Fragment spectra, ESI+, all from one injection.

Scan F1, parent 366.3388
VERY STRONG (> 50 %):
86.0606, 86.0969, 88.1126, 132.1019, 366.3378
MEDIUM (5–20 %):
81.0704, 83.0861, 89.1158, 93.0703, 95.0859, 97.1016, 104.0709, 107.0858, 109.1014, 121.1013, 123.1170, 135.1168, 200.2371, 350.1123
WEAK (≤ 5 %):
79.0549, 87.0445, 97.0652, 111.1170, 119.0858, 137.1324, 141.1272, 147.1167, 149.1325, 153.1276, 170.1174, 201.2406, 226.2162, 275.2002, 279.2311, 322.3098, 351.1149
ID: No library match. Formula candidates: C23H44NO2+ (93% of fragment height). By mass alone: 123.1170 C9H15+, 109.1014 C8H13+, 107.0858 C8H11+, 104.0709 C4H10NO2+, 97.1016 C7H13+, 95.0859 C7H11+, 93.0703 C7H9+, 88.1126 C5H14N+, 86.0969 C5H12N+, 86.0606 C4H8NO+, 83.0861 C6H11+, 81.0704 C6H9+. Often a marker: 86.0969 (leucine or isoleucine immonium); isomers are possible. RT = 5.6 min

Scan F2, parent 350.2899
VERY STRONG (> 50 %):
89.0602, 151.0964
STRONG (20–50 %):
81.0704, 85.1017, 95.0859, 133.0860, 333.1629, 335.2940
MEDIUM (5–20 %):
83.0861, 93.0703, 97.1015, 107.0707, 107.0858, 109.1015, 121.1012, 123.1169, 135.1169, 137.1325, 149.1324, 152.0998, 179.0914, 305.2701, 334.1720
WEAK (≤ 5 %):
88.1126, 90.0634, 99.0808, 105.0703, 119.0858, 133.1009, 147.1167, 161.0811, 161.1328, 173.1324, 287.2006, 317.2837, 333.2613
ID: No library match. No confident formula. Mass differences fit CH3NO to 305.2701. By mass alone: 149.1324 C11H17+, 137.1325 C10H17+, 123.1169 C9H15+, 109.1015 C8H13+, 107.0858 C8H11+, 107.0707 C4H11O3+, 97.1015 C7H13+, 95.0859 C7H11+, 93.0703 C7H9+, 89.0602 C4H9O2+, 85.1017 C6H13+, 83.0861 C6H11+, 81.0704 C6H9+. Often a marker: 89.0602 (polyethylene glycol unit); isomers are possible. RT = 5.6 min

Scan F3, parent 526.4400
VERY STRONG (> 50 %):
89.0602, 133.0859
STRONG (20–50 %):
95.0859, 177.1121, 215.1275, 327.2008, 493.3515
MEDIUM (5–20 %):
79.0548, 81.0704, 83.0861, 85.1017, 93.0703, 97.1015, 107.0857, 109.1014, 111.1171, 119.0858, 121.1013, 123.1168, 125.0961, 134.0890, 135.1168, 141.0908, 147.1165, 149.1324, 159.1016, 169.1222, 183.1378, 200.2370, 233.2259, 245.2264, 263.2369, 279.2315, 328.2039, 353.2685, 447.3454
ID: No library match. No confident formula. By mass alone: 149.1324 C11H17+, 147.1165 C11H15+, 123.1168 C9H15+, 119.0858 C9H11+, 111.1171 C8H15+, 109.1014 C8H13+, 107.0857 C8H11+, 97.1015 C7H13+, 95.0859 C7H11+, 93.0703 C7H9+, 89.0602 C4H9O2+, 85.1017 C6H13+, 83.0861 C6H11+, 81.0704 C6H9+, 79.0548 C6H7+. Often a marker: 89.0602 (polyethylene glycol unit); isomers are possible. RT = 5.6 min

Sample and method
Species named by the depositors: Homo sapiens
MS platform: Q Exactive
Preparation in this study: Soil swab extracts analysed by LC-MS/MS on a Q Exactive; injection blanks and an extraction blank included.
Treatment: corpse decomposition
Time: 14 days since placement
Setting: pine forest
Health: post rupture
Material: soil beneath corpse left hip
Dataset: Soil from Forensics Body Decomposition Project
Tags: Corpse, Swab, Decomposition
MassIVE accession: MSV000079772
